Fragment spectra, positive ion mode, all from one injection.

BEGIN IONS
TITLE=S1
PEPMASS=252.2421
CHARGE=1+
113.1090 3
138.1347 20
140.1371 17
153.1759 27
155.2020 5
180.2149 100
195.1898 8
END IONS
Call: The ion is C15H30N3+. A better scan would help confirm this. Much of the strong signal is not assigned to this ion. Elutes at 4441 s.

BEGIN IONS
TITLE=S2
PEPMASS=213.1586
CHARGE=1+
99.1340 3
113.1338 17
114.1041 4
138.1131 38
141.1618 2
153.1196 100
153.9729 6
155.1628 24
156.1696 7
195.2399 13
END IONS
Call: Best ion formula, uncertain: C11H21N2O2+. Much of the strong signal is not assigned to this ion. Elutes at 4442 s.

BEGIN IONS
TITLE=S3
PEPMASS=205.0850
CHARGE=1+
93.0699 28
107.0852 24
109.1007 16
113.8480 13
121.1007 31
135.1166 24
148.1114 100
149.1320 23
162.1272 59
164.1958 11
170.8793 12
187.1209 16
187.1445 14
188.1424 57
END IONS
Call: Best ion formula, uncertain: C12H13O3+. The call may need more than this one scan. Elutes at 4451 s.

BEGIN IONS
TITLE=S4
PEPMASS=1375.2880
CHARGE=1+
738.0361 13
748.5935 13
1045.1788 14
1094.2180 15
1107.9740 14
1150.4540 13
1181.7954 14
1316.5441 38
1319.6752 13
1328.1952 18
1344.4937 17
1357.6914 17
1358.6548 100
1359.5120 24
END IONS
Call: Best ion formula, uncertain: C94H168NO4+. Another ion of the same compound would help confirm this. Elutes at 4452 s.

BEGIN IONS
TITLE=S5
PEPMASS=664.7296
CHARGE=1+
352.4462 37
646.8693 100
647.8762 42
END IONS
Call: Likely inorganic or metal-containing ion. A better scan would help confirm this. Elutes at 4455 s.

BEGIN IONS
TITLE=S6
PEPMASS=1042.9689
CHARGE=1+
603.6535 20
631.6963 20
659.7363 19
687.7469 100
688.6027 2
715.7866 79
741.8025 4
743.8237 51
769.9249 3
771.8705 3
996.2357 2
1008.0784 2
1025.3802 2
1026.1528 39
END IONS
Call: Best ion formula, uncertain: C67H128NO6+. Elutes at 4459 s.

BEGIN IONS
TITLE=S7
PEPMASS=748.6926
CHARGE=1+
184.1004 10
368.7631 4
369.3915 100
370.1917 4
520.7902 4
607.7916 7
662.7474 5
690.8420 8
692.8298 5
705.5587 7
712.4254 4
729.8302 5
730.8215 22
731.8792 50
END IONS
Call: Best ion formula, uncertain: C51H90NO2+. Elutes at 4460 s.

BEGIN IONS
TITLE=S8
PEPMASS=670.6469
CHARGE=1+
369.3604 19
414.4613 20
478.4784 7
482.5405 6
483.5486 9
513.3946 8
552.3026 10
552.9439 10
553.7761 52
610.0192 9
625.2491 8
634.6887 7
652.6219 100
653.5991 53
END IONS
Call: Best ion formula, uncertain: C45H84NO2+. A better scan would help confirm this. Elutes at 4463 s.

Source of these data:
Sample origin: Homo sapiens
Mass spectrometer: LTQ Orbitrap Velos
Run details: treatment: icMERS-CoV infection; material: primary human airway epithelial cells; method: lipidomics LC-MS/MS positive mode, HSS T3 column, LTQ Orbitrap Velos; time: 24 h
Data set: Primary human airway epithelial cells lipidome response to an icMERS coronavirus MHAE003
